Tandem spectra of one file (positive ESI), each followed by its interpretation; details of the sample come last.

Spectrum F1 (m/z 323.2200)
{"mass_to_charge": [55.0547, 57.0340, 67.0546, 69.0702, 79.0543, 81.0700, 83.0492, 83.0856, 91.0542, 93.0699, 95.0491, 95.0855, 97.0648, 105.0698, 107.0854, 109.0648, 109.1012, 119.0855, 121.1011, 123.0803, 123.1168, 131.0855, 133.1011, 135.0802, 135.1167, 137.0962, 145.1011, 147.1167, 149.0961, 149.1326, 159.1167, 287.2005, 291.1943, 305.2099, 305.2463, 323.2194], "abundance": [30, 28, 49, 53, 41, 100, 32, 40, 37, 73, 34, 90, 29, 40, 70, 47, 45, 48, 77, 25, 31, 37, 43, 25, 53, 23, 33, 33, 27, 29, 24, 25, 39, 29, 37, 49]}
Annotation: Composition C19H31O4+; not identified further. This scan alone may not settle the call. Confidence 0.97. Observed at 219 s.
Annotated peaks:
m/z 323.2194 C19H31O4+ precursor
m/z 305.2099 C19H29O3+
m/z 291.1943 C18H27O3+
m/z 287.2005 C19H27O2+
m/z 159.1167 C12H15+
m/z 149.1326 C11H17+
m/z 149.0961 C10H13O+
m/z 147.1167 C11H15+
m/z 145.1011 C11H13+
m/z 137.0962 C9H13O+
m/z 135.1167 C10H15+
m/z 135.0802 C9H11O+
m/z 133.1011 C10H13+
m/z 131.0855 C10H11+
m/z 123.1168 C9H15+
m/z 123.0803 C8H11O+
m/z 119.0855 C9H11+
m/z 109.1012 C8H13+
m/z 109.0648 C7H9O+
m/z 107.0854 C8H11+
m/z 105.0698 C8H9+
m/z 97.0648 C6H9O+
m/z 95.0855 C7H11+
m/z 95.0491 C6H7O+
m/z 93.0699 C7H9+
m/z 91.0542 C7H7+
m/z 83.0856 C6H11+
m/z 83.0492 C5H7O+
m/z 81.0700 C6H9+
m/z 79.0543 C6H7+
m/z 69.0702 C5H9+
m/z 67.0546 C5H7+
m/z 57.0340 C3H5O+
m/z 55.0547 C4H7+

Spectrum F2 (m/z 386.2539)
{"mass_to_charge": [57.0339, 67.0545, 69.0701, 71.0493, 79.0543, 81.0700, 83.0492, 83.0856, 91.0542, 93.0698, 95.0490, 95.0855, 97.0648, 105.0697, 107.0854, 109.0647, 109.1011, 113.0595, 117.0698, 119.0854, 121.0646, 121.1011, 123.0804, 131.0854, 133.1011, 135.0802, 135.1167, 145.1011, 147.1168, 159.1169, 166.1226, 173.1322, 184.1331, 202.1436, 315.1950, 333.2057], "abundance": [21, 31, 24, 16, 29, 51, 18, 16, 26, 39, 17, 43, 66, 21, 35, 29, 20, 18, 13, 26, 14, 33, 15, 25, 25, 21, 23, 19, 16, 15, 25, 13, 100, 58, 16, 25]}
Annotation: Tentative composition C20H36NO6+. Confidence 0.79. Observed at 219 s.
Annotated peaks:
m/z 333.2057 C20H29O4+
m/z 315.1950 C20H27O3+
m/z 202.1436 C10H20NO3+
m/z 184.1331 C10H18NO2+
m/z 173.1322 C13H17+
m/z 166.1226 C10H16NO+
m/z 159.1169 C12H15+
m/z 147.1168 C11H15+
m/z 145.1011 C11H13+
m/z 135.1167 C10H15+
m/z 135.0802 C9H11O+
m/z 133.1011 C10H13+
m/z 131.0854 C10H11+
m/z 123.0804 C8H11O+
m/z 121.0646 C8H9O+
m/z 119.0854 C9H11+
m/z 117.0698 C9H9+
m/z 113.0595 C6H9O2+
m/z 109.1011 C8H13+
m/z 109.0647 C7H9O+
m/z 107.0854 C8H11+
m/z 105.0697 C8H9+
m/z 97.0648 C6H9O+
m/z 95.0855 C7H11+
m/z 95.0490 C6H7O+
m/z 93.0698 C7H9+
m/z 91.0542 C7H7+
m/z 83.0856 C6H11+
m/z 83.0492 C5H7O+
m/z 81.0700 C6H9+
m/z 79.0543 C6H7+
m/z 71.0493 C4H7O+
m/z 69.0701 C5H9+
m/z 67.0545 C5H7+
m/z 57.0339 C3H5O+

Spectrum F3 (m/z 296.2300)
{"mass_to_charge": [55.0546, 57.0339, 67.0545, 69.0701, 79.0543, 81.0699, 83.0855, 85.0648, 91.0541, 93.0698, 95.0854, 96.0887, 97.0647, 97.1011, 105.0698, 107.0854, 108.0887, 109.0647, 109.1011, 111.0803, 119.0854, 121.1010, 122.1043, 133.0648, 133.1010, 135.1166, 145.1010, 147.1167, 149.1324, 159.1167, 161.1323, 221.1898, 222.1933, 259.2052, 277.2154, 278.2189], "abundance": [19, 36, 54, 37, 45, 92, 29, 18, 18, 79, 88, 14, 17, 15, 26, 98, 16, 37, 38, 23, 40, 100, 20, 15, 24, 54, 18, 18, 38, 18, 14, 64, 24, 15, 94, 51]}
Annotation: Composition C18H31O3+; not identified further. What was isolated is the M+1 isotope of that ion. Confidence 0.96. Observed at 220 s.

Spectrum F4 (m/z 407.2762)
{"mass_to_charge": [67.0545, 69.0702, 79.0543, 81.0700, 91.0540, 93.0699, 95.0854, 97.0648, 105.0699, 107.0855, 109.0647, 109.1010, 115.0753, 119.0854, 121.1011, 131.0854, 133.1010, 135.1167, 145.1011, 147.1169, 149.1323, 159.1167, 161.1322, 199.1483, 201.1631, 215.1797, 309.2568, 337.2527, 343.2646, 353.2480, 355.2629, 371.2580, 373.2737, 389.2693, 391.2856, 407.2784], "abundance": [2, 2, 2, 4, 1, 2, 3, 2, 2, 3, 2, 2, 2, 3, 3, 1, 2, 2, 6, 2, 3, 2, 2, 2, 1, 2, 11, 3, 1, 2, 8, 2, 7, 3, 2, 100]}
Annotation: C22H40NaO5+; most likely C22H40O5 as [M+Na]+. No structure assigned. This ion alone may not settle the call. Confidence 0.71. Observed at 224 s.
Annotated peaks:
m/z 407.2784 C22H40NaO5+ precursor
m/z 215.1797 C16H23+
m/z 201.1631 C15H21+
m/z 199.1483 C15H19+
m/z 161.1322 C12H17+
m/z 159.1167 C12H15+
m/z 149.1323 C11H17+
m/z 147.1169 C11H15+
m/z 145.1011 C11H13+
m/z 135.1167 C10H15+
m/z 133.1010 C10H13+
m/z 131.0854 C10H11+
m/z 119.0854 C9H11+
m/z 115.0753 C6H11O2+
m/z 109.1010 C8H13+
m/z 109.0647 C7H9O+
m/z 107.0855 C8H11+
m/z 105.0699 C8H9+
m/z 97.0648 C6H9O+
m/z 95.0854 C7H11+
m/z 93.0699 C7H9+
m/z 91.0540 C7H7+
m/z 81.0700 C6H9+
m/z 79.0543 C6H7+
m/z 69.0702 C5H9+
m/z 67.0545 C5H7+

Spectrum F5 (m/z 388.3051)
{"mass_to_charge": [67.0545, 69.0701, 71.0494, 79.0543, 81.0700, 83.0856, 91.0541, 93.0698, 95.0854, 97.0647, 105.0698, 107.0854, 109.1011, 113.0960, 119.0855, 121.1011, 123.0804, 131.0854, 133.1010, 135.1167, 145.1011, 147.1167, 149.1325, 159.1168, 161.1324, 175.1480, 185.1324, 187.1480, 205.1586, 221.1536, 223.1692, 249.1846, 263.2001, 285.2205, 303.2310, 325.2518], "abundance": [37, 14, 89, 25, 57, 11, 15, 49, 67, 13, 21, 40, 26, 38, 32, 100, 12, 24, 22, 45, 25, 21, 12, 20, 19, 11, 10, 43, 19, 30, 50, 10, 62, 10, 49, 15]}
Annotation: Tentative composition C21H42NO5+. Confidence 0.54. Observed at 225 s.
Annotated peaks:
m/z 303.2310 C20H31O2+
m/z 285.2205 C20H29O+
m/z 205.1586 C14H21O+
m/z 187.1480 C14H19+
m/z 185.1324 C14H17+
m/z 175.1480 C13H19+
m/z 161.1324 C12H17+
m/z 159.1168 C12H15+
m/z 149.1325 C11H17+
m/z 147.1167 C11H15+
m/z 145.1011 C11H13+
m/z 135.1167 C10H15+
m/z 133.1010 C10H13+
m/z 131.0854 C10H11+
m/z 123.0804 C8H11O+
m/z 119.0855 C9H11+
m/z 113.0960 C7H13O+
m/z 109.1011 C8H13+
m/z 107.0854 C8H11+
m/z 105.0698 C8H9+
m/z 97.0647 C6H9O+
m/z 95.0854 C7H11+
m/z 93.0698 C7H9+
m/z 91.0541 C7H7+
m/z 83.0856 C6H11+
m/z 81.0700 C6H9+
m/z 79.0543 C6H7+
m/z 71.0494 C4H7O+
m/z 69.0701 C5H9+
m/z 67.0545 C5H7+

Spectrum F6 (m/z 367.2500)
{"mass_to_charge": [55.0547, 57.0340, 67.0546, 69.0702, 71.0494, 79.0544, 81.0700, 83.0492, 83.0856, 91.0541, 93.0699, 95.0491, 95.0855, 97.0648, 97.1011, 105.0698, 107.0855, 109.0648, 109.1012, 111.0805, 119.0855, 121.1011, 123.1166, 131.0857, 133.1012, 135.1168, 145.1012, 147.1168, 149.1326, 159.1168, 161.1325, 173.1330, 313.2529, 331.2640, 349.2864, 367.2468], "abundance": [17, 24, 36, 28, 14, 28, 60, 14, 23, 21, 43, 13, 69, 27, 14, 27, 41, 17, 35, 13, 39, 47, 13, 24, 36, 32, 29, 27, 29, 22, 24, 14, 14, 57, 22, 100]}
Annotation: C21H35O5+; most likely C21H34O5 as [M+H]+. No structure assigned. Confidence 0.78. Observed at 226 s.
Annotated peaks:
m/z 367.2468 C21H35O5+ precursor
m/z 173.1330 C13H17+
m/z 161.1325 C12H17+
m/z 159.1168 C12H15+
m/z 149.1326 C11H17+
m/z 147.1168 C11H15+
m/z 145.1012 C11H13+
m/z 135.1168 C10H15+
m/z 133.1012 C10H13+
m/z 131.0857 C10H11+
m/z 123.1166 C9H15+
m/z 119.0855 C9H11+
m/z 111.0805 C7H11O+
m/z 109.1012 C8H13+
m/z 109.0648 C7H9O+
m/z 107.0855 C8H11+
m/z 105.0698 C8H9+
m/z 97.1011 C7H13+
m/z 97.0648 C6H9O+
m/z 95.0855 C7H11+
m/z 95.0491 C6H7O+
m/z 93.0699 C7H9+
m/z 91.0541 C7H7+
m/z 83.0856 C6H11+
m/z 83.0492 C5H7O+
m/z 81.0700 C6H9+
m/z 79.0544 C6H7+
m/z 71.0494 C4H7O+
m/z 69.0702 C5H9+
m/z 67.0546 C5H7+
m/z 57.0340 C3H5O+
m/z 55.0547 C4H7+

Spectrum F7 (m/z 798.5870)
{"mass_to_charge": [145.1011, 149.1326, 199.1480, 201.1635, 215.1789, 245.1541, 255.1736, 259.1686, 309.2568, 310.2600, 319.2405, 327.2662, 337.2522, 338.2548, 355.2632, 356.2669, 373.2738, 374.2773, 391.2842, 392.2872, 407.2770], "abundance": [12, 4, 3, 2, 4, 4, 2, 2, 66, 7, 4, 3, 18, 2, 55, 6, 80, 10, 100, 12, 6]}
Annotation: [2M+NH4]+ of C24H38O4; probably 12-Ketolithocholic acid, CC(CCC(=O)O)C1CCC2C3CCC4CC(O)CCC4(C)C3CC(=O)C12C or a near isomer. Likely class: Steroids and steroid derivatives. This ion alone may not settle the call. Confidence 0.78. Observed at 227 s.
Annotated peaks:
m/z 407.2770 C24H39O5+
m/z 391.2842 C24H39O4+
m/z 373.2738 C24H37O3+
m/z 355.2632 C24H35O2+
m/z 337.2522 C24H33O+
m/z 319.2405 C24H31+
m/z 309.2568 C23H33+
m/z 149.1326 C11H17+
m/z 145.1011 C11H13+

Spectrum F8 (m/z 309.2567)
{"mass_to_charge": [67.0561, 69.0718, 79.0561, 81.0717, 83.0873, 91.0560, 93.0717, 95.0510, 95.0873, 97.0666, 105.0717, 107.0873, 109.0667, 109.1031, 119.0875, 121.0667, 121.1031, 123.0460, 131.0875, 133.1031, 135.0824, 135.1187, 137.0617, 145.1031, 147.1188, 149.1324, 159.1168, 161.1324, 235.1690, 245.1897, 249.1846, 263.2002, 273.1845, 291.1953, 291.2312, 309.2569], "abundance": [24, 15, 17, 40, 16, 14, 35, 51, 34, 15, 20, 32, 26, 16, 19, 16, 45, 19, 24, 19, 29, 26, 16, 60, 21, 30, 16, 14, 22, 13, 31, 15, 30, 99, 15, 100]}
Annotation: Tentative composition C23H33+. Possibly formed in the source. Some main peaks are unassigned, so the spectrum may be mixed. Observed at 227 s.

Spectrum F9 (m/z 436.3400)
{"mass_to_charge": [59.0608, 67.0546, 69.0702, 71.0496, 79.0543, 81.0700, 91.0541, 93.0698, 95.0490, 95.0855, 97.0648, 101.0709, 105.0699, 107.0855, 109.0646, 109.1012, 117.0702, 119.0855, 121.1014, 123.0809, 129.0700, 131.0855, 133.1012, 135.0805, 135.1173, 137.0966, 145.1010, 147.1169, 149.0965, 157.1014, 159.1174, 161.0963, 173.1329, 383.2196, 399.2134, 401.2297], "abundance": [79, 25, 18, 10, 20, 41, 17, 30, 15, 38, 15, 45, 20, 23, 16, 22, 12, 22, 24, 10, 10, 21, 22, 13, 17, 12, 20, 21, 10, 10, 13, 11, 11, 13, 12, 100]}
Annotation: Tentative composition C26H46NO4+. This scan alone may not settle the call. Confidence 0.81. Observed at 227 s.
Structure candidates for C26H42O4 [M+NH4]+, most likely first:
19% Maxacalcitol, C=C1C(=CC=C2CCCC3(C)C2CCC3C(C)OCCC(C)(C)O)CC(O)CC1O
3% C=C1C(=CC=C2CCCC3(C)C2CCC3C(C)COCC(C)(C)O)CC(O)CC1O
78% something else
Annotated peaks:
m/z 173.1329 C13H17+
m/z 161.0963 C11H13O+
m/z 159.1174 C12H15+
m/z 157.1014 C12H13+
m/z 149.0965 C10H13O+
m/z 147.1169 C11H15+
m/z 145.1010 C11H13+
m/z 137.0966 C9H13O+
m/z 135.1173 C10H15+
m/z 135.0805 C9H11O+
m/z 133.1012 C10H13+
m/z 131.0855 C10H11+
m/z 129.0700 C10H9+
m/z 123.0809 C8H11O+
m/z 119.0855 C9H11+
m/z 117.0702 C9H9+
m/z 109.1012 C8H13+
m/z 109.0646 C7H9O+
m/z 107.0855 C8H11+
m/z 105.0699 C8H9+
m/z 97.0648 C6H9O+
m/z 95.0855 C7H11+
m/z 95.0490 C6H7O+
m/z 93.0698 C7H9+
m/z 91.0541 C7H7+
m/z 81.0700 C6H9+
m/z 79.0543 C6H7+
m/z 71.0496 C4H7O+
m/z 69.0702 C5H9+
m/z 67.0546 C5H7+

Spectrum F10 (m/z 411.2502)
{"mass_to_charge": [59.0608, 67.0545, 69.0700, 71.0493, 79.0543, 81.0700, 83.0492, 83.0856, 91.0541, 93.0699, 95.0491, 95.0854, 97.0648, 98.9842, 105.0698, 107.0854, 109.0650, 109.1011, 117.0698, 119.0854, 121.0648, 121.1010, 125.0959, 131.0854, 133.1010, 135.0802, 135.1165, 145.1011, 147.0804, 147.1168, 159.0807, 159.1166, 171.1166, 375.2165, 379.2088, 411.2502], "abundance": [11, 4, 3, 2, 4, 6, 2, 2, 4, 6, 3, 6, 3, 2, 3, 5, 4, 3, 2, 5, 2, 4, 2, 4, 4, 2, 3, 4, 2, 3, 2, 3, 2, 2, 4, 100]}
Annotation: C24H36NaO4+; most likely C24H36O4 as [M+Na]+. No structure assigned. Likely class: Steroids and steroid derivatives. This ion alone may not settle the call. Confidence 0.80. Observed at 231 s.
Annotated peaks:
m/z 411.2502 C24H36NaO4+ precursor
m/z 171.1166 C13H15+
m/z 159.1166 C12H15+
m/z 159.0807 C11H11O+
m/z 147.1168 C11H15+
m/z 147.0804 C10H11O+
m/z 145.1011 C11H13+
m/z 135.1165 C10H15+
m/z 135.0802 C9H11O+
m/z 133.1010 C10H13+
m/z 131.0854 C10H11+
m/z 125.0959 C8H13O+
m/z 121.0648 C8H9O+
m/z 119.0854 C9H11+
m/z 117.0698 C9H9+
m/z 109.1011 C8H13+
m/z 109.0650 C7H9O+
m/z 107.0854 C8H11+
m/z 105.0698 C8H9+
m/z 97.0648 C6H9O+
m/z 95.0854 C7H11+
m/z 95.0491 C6H7O+
m/z 93.0699 C7H9+
m/z 91.0541 C7H7+
m/z 83.0856 C6H11+
m/z 83.0492 C5H7O+
m/z 81.0700 C6H9+
m/z 79.0543 C6H7+
m/z 71.0493 C4H7O+
m/z 69.0700 C5H9+
m/z 67.0545 C5H7+

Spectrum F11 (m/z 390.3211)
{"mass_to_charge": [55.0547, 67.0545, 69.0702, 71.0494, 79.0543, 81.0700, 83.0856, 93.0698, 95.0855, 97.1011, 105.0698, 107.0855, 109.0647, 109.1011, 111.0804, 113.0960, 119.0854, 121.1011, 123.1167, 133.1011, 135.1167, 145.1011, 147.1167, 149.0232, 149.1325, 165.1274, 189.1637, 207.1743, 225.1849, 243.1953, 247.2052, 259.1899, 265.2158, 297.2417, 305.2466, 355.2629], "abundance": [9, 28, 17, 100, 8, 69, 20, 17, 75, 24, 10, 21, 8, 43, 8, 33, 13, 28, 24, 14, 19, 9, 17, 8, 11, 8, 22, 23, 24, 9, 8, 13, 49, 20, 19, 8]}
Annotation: Tentative composition C21H44NO5+. Confidence 0.53. Observed at 232 s.
Annotated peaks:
m/z 305.2466 C20H33O2+
m/z 297.2417 C18H33O3+
m/z 259.1899 C14H27O4+
m/z 243.1953 C14H27O3+
m/z 207.1743 C14H23O+
m/z 189.1637 C14H21+
m/z 165.1274 C11H17O+
m/z 149.1325 C11H17+
m/z 147.1167 C11H15+
m/z 145.1011 C11H13+
m/z 135.1167 C10H15+
m/z 133.1011 C10H13+
m/z 123.1167 C9H15+
m/z 119.0854 C9H11+
m/z 113.0960 C7H13O+
m/z 111.0804 C7H11O+
m/z 109.1011 C8H13+
m/z 109.0647 C7H9O+
m/z 107.0855 C8H11+
m/z 105.0698 C8H9+
m/z 97.1011 C7H13+
m/z 95.0855 C7H11+
m/z 93.0698 C7H9+
m/z 83.0856 C6H11+
m/z 81.0700 C6H9+
m/z 79.0543 C6H7+
m/z 71.0494 C4H7O+
m/z 69.0702 C5H9+
m/z 67.0545 C5H7+
m/z 55.0547 C4H7+

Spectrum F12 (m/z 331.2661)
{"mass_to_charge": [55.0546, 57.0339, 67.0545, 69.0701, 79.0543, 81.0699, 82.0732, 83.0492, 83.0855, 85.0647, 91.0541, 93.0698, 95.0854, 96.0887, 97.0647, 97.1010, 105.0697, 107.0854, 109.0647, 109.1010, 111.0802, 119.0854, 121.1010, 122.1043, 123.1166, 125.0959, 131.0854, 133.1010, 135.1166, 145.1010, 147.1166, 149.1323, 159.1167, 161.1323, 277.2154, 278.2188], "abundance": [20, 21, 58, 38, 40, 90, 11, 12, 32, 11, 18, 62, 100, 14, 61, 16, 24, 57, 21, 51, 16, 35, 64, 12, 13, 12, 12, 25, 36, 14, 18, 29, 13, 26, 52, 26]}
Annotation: Ranked ion formulas (unconfirmed): C19H39O2S+ (score 0.56, explains 91%). If right, neutral C19H38O2S, [M+H]+. Under C19H39O2S+: fragment formulas: 161.1323 C12H17+, 149.1323 C11H17+, 147.1166 C11H15+, 135.1166 C10H15+, 133.1010 C10H13+, 125.0959 C8H13O+, 123.1166 C9H15+, 119.0854 C9H11+, 111.0802 C7H11O+, 109.1010 C8H13+, 109.0647 C7H9O+, 107.0854 C8H11+, 105.0697 C8H9+, 97.1010 C7H13+, 97.0647 C6H9O+, 95.0854 C7H11+, 93.0698 C7H9+, 91.0541 C7H7+, 85.0647 C5H9O+, 83.0855 C6H11+, 83.0492 C5H7O+, 81.0699 C6H9+, 79.0543 C6H7+, 69.0701 C5H9+, 67.0545 C5H7+, 57.0339 C3H5O+, 55.0546 C4H7+. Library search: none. Observed at 233 s.

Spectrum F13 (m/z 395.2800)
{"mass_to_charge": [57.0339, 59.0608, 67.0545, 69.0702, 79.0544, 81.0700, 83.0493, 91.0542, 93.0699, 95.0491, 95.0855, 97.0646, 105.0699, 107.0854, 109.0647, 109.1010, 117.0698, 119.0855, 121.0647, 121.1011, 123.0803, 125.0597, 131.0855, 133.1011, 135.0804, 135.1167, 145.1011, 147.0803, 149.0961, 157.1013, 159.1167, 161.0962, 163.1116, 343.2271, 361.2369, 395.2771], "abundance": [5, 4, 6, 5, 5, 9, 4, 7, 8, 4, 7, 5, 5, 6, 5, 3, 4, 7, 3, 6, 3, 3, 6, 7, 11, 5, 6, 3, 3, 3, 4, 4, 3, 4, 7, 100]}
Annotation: Tentative composition C23H39O5+. This scan alone may not settle the call. Confidence 0.80. Observed at 234 s.
Annotated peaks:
m/z 395.2771 C23H39O5+ precursor
m/z 361.2369 C22H33O4+
m/z 343.2271 C22H31O3+
m/z 163.1116 C11H15O+
m/z 161.0962 C11H13O+
m/z 159.1167 C12H15+
m/z 157.1013 C12H13+
m/z 149.0961 C10H13O+
m/z 147.0803 C10H11O+
m/z 145.1011 C11H13+
m/z 135.1167 C10H15+
m/z 135.0804 C9H11O+
m/z 133.1011 C10H13+
m/z 131.0855 C10H11+
m/z 125.0597 C7H9O2+
m/z 123.0803 C8H11O+
m/z 121.0647 C8H9O+
m/z 119.0855 C9H11+
m/z 117.0698 C9H9+
m/z 109.1010 C8H13+
m/z 109.0647 C7H9O+
m/z 107.0854 C8H11+
m/z 105.0699 C8H9+
m/z 97.0646 C6H9O+
m/z 95.0855 C7H11+
m/z 95.0491 C6H7O+
m/z 93.0699 C7H9+
m/z 91.0542 C7H7+
m/z 83.0493 C5H7O+
m/z 81.0700 C6H9+
m/z 79.0544 C6H7+
m/z 69.0702 C5H9+
m/z 67.0545 C5H7+
m/z 57.0339 C3H5O+

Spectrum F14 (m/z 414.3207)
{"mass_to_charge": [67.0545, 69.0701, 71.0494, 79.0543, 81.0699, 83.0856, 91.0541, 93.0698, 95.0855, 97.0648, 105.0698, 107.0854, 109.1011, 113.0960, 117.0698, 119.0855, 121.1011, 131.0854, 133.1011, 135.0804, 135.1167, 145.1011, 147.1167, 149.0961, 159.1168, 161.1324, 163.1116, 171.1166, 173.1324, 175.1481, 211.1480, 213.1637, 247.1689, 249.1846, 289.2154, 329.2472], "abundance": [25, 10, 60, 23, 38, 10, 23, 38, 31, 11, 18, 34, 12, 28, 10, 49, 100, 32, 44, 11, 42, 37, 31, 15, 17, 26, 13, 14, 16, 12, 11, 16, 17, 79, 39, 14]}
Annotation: Tentative composition C23H44NO5+. Confidence 0.66. Observed at 236 s.
Annotated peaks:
m/z 329.2472 C22H33O2+
m/z 213.1637 C16H21+
m/z 211.1480 C16H19+
m/z 175.1481 C13H19+
m/z 173.1324 C13H17+
m/z 171.1166 C13H15+
m/z 163.1116 C11H15O+
m/z 161.1324 C12H17+
m/z 159.1168 C12H15+
m/z 149.0961 C10H13O+
m/z 147.1167 C11H15+
m/z 145.1011 C11H13+
m/z 135.1167 C10H15+
m/z 135.0804 C9H11O+
m/z 133.1011 C10H13+
m/z 131.0854 C10H11+
m/z 119.0855 C9H11+
m/z 117.0698 C9H9+
m/z 113.0960 C7H13O+
m/z 109.1011 C8H13+
m/z 107.0854 C8H11+
m/z 105.0698 C8H9+
m/z 97.0648 C6H9O+
m/z 95.0855 C7H11+
m/z 93.0698 C7H9+
m/z 91.0541 C7H7+
m/z 83.0856 C6H11+
m/z 81.0699 C6H9+
m/z 79.0543 C6H7+
m/z 71.0494 C4H7O+
m/z 69.0701 C5H9+
m/z 67.0545 C5H7+

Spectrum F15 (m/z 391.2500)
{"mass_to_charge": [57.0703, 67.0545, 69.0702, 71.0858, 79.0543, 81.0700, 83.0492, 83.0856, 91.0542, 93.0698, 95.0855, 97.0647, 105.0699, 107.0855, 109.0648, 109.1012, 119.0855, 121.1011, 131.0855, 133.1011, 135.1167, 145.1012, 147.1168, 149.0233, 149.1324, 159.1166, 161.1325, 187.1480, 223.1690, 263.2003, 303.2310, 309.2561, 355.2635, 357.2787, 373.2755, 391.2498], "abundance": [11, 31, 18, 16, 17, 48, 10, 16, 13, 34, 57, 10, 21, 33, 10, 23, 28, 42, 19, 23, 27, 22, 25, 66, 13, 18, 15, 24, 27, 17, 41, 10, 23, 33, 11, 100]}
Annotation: Low-mass fragments fit 161.1325 C12H17+, 159.1166 C12H15+, 149.1324 C11H17+, 147.1168 C11H15+, 145.1012 C11H13+, 135.1167 C10H15+, 133.1011 C10H13+, 131.0855 C10H11+, 119.0855 C9H11+, 109.1012 C8H13+, 107.0855 C8H11+, 105.0699 C8H9+, 95.0855 C7H11+, 93.0698 C7H9+, 91.0542 C7H7+, 83.0856 C6H11+, 81.0700 C6H9+, 79.0543 C6H7+, 71.0858 C5H11+, 69.0702 C5H9+, 67.0545 C5H7+, 57.0703 C4H9+. Ranked ion formulas (unconfirmed): C20H39O5S+ (score 0.21, explains 91%). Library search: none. Observed at 238 s.

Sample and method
Source given for the study: environmental samples
Acquired on: Q Exactive
Preparation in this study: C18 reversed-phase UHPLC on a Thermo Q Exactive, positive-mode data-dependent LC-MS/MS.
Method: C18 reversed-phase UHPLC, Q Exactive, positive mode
Study: EMP 500 Metabolomics
Keywords: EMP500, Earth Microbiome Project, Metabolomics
